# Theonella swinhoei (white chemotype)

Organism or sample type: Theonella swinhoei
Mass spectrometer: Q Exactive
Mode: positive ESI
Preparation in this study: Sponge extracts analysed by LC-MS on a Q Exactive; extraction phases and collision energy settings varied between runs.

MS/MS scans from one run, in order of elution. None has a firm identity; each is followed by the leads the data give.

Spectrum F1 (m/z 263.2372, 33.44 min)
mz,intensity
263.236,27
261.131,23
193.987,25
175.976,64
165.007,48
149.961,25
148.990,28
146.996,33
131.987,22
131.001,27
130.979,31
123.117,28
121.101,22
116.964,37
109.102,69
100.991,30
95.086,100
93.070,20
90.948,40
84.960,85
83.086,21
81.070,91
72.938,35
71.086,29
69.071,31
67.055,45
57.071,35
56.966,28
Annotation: Low-mass fragments fit 123.117 C9H15+, 121.101 C9H13+, 109.102 C8H13+, 95.086 C7H11+, 93.070 C7H9+, 83.086 C6H11+, 81.070 C6H9+, 71.086 C5H11+, 69.071 C5H9+, 67.055 C5H7+, 57.071 C4H9+.

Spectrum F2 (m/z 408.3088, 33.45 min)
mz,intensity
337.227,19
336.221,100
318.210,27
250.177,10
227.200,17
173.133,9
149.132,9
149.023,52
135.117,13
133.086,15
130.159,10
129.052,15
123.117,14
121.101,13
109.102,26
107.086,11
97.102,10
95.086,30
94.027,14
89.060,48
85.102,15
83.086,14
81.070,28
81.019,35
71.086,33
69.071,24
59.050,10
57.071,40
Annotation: Low-mass fragments fit 173.133 C13H17+, 149.132 C11H17+, 130.159 C8H20N+, 123.117 C9H15+, 121.101 C9H13+, 109.102 C8H13+, 107.086 C8H11+, 97.102 C7H13+, 95.086 C7H11+, 89.060 C4H9O2+, 85.102 C6H13+, 83.086 C6H11+, 81.070 C6H9+, 71.086 C5H11+, 69.071 C5H9+, 59.050 C3H7O+, 57.071 C4H9+. Commonly read as 89.060 (polyethylene glycol unit), though other structures fit.

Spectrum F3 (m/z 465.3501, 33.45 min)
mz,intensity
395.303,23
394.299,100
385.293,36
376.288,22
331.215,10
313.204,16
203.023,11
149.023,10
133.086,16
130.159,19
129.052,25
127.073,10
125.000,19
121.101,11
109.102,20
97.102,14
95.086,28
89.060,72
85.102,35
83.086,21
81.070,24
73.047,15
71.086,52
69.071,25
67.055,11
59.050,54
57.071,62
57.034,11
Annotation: Low-mass fragments fit 133.086 C6H13O3+, 130.159 C8H20N+, 121.101 C9H13+, 109.102 C8H13+, 97.102 C7H13+, 95.086 C7H11+, 89.060 C4H9O2+, 85.102 C6H13+, 83.086 C6H11+, 81.070 C6H9+, 71.086 C5H11+, 69.071 C5H9+, 67.055 C5H7+, 59.050 C3H7O+, 57.071 C4H9+, 57.034 C3H5O+. Commonly read as 133.086 (polyethylene glycol unit), 89.060 (polyethylene glycol unit), though other structures fit.

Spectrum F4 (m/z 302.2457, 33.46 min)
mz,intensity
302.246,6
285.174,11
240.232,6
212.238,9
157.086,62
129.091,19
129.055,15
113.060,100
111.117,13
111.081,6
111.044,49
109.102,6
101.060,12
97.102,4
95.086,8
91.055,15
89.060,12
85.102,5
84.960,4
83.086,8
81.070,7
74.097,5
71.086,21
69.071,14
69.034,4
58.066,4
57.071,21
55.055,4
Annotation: Low-mass fragments fit 113.060 C6H9O2+, 111.117 C8H15+, 111.081 C7H11O+, 109.102 C8H13+, 101.060 C5H9O2+, 95.086 C7H11+, 91.055 C7H7+, 89.060 C4H9O2+, 83.086 C6H11+, 81.070 C6H9+, 71.086 C5H11+, 69.071 C5H9+. Commonly read as 91.055 (benzyl or tropylium), though other structures fit.

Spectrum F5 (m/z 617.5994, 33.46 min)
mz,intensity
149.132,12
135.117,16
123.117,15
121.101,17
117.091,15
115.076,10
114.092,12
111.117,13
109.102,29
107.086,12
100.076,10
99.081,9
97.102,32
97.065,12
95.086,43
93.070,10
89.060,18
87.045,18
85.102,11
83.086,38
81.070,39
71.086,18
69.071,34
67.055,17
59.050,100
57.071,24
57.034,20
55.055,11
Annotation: Low-mass fragments fit 135.117 C10H15+, 123.117 C9H15+, 121.101 C9H13+, 117.091 C6H13O2+, 115.076 C6H11O2+, 114.092 C6H12NO+, 111.117 C8H15+, 109.102 C8H13+, 107.086 C8H11+, 100.076 C5H10NO+, 99.081 C6H11O+, 97.102 C7H13+, 97.065 C6H9O+, 95.086 C7H11+, 93.070 C7H9+, 89.060 C4H9O2+, 87.045 C4H7O2+, 85.102 C6H13+, 83.086 C6H11+, 81.070 C6H9+, 71.086 C5H11+, 69.071 C5H9+, 67.055 C5H7+, 59.050 C3H7O+, 57.071 C4H9+, 57.034 C3H5O+, 55.055 C4H7+. Commonly read as 89.060 (polyethylene glycol unit), though other structures fit.

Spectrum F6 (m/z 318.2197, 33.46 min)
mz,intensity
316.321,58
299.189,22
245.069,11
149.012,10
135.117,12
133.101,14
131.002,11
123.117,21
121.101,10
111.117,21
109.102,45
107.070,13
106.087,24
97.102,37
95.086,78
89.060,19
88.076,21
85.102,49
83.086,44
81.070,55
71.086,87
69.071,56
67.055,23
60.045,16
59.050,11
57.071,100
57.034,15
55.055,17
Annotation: Low-mass fragments fit 135.117 C10H15+, 133.101 C10H13+, 123.117 C9H15+, 121.101 C9H13+, 111.117 C8H15+, 109.102 C8H13+, 107.070 C4H11O3+, 106.087 C4H12NO2+, 97.102 C7H13+, 95.086 C7H11+, 89.060 C4H9O2+, 88.076 C4H10NO+, 85.102 C6H13+, 83.086 C6H11+, 81.070 C6H9+, 71.086 C5H11+, 69.071 C5H9+, 67.055 C5H7+, 57.071 C4H9+, 55.055 C4H7+. Commonly read as 89.060 (polyethylene glycol unit), though other structures fit.

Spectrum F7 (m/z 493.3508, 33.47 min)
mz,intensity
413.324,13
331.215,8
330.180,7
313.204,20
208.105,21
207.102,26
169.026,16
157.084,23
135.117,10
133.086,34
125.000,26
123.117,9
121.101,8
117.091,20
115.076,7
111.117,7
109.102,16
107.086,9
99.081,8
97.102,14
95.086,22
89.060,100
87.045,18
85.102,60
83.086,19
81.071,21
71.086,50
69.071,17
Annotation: Low-mass fragments fit 135.117 C10H15+, 133.086 C6H13O3+, 123.117 C9H15+, 121.101 C9H13+, 117.091 C6H13O2+, 115.076 C6H11O2+, 111.117 C8H15+, 109.102 C8H13+, 107.086 C8H11+, 99.081 C6H11O+, 97.102 C7H13+, 95.086 C7H11+, 89.060 C4H9O2+, 87.045 C4H7O2+, 85.102 C6H13+, 83.086 C6H11+, 81.071 C6H9+, 71.086 C5H11+, 69.071 C5H9+. Commonly read as 133.086 (polyethylene glycol unit), 89.060 (polyethylene glycol unit), though other structures fit.

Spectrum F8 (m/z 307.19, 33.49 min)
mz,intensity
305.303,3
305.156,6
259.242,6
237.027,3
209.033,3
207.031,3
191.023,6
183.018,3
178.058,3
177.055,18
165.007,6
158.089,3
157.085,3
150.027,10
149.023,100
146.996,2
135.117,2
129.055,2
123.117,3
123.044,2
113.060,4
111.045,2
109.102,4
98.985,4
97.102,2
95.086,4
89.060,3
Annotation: Unassigned.

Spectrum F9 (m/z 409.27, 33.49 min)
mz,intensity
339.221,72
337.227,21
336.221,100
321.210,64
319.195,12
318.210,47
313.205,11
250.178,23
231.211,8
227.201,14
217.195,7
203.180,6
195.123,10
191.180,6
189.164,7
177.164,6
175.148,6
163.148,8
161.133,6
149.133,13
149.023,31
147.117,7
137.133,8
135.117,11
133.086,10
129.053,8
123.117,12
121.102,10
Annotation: Low-mass fragments fit 163.148 C12H19+, 161.133 C12H17+, 149.133 C11H17+, 147.117 C11H15+, 137.133 C10H17+, 135.117 C10H15+, 123.117 C9H15+, 121.102 C9H13+.

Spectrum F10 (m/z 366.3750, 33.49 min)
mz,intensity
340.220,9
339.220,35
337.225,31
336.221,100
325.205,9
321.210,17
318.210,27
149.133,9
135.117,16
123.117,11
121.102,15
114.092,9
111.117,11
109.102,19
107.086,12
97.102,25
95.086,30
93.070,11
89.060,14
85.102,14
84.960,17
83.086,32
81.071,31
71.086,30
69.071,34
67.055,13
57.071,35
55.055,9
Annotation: Low-mass fragments fit 149.133 C11H17+, 135.117 C10H15+, 123.117 C9H15+, 121.102 C9H13+, 114.092 C6H12NO+, 111.117 C8H15+, 109.102 C8H13+, 107.086 C8H11+, 97.102 C7H13+, 95.086 C7H11+, 93.070 C7H9+, 89.060 C4H9O2+, 85.102 C6H13+, 83.086 C6H11+, 81.071 C6H9+, 71.086 C5H11+, 69.071 C5H9+, 67.055 C5H7+.

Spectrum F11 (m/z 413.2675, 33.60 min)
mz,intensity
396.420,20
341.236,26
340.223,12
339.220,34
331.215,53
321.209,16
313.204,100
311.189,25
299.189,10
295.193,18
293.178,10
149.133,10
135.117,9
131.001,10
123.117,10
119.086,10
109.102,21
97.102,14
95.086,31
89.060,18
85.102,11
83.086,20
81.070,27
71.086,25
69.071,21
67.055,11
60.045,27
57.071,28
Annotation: Low-mass fragments fit 149.133 C11H17+, 135.117 C10H15+, 123.117 C9H15+, 119.086 C9H11+, 109.102 C8H13+, 97.102 C7H13+, 95.086 C7H11+, 89.060 C4H9O2+, 85.102 C6H13+, 83.086 C6H11+, 81.070 C6H9+, 71.086 C5H11+, 69.071 C5H9+, 67.055 C5H7+, 60.045 C2H6NO+, 57.071 C4H9+. Commonly read as 89.060 (polyethylene glycol unit), though other structures fit.

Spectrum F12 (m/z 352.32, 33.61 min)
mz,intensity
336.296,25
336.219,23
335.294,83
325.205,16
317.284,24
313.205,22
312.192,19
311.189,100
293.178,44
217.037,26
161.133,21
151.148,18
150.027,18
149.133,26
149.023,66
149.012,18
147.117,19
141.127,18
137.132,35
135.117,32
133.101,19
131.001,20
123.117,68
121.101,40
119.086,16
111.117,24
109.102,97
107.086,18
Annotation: Low-mass fragments fit 151.148 C11H19+, 149.133 C11H17+, 147.117 C11H15+, 137.132 C10H17+, 135.117 C10H15+, 133.101 C10H13+, 123.117 C9H15+, 121.101 C9H13+, 119.086 C9H11+, 111.117 C8H15+, 109.102 C8H13+, 107.086 C8H11+.

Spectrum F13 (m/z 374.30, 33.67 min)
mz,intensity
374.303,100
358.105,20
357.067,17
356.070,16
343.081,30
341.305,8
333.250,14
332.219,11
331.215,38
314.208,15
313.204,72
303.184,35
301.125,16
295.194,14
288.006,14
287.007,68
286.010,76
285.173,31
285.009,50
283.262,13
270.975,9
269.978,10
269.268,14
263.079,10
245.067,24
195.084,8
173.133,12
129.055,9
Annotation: Low-mass fragments fit 173.133 C13H17+.

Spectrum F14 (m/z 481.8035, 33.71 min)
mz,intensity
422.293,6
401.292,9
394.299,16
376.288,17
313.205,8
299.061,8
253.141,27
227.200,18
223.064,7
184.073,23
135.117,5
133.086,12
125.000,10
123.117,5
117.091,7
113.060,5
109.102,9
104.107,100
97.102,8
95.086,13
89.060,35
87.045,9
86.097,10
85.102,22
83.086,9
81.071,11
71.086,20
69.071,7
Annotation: Low-mass fragments fit 135.117 C10H15+, 133.086 C6H13O3+, 123.117 C9H15+, 117.091 C6H13O2+, 113.060 C6H9O2+, 109.102 C8H13+, 104.107 C5H14NO+, 97.102 C7H13+, 95.086 C7H11+, 89.060 C4H9O2+, 87.045 C4H7O2+, 86.097 C5H12N+, 85.102 C6H13+, 83.086 C6H11+, 81.071 C6H9+, 71.086 C5H11+, 69.071 C5H9+. Commonly read as 104.107 (choline), 89.060 (polyethylene glycol unit), though other structures fit.

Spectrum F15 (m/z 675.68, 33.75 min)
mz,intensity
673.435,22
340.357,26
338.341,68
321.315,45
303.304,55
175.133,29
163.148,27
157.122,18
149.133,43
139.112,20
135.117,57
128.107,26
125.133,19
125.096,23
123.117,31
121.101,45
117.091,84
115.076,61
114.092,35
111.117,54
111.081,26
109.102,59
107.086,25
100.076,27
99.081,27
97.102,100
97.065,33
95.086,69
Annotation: The ion at 338.341 would be the monomer if this is a proton-bound dimer. Low-mass fragments fit 149.133 C11H17+, 135.117 C10H15+, 128.107 C7H14NO+, 125.133 C9H17+, 125.096 C8H13O+, 123.117 C9H15+, 121.101 C9H13+, 117.091 C6H13O2+, 115.076 C6H11O2+, 114.092 C6H12NO+, 111.117 C8H15+, 111.081 C7H11O+, 109.102 C8H13+, 107.086 C8H11+, 100.076 C5H10NO+, 99.081 C6H11O+, 97.102 C7H13+, 97.065 C6H9O+, 95.086 C7H11+.
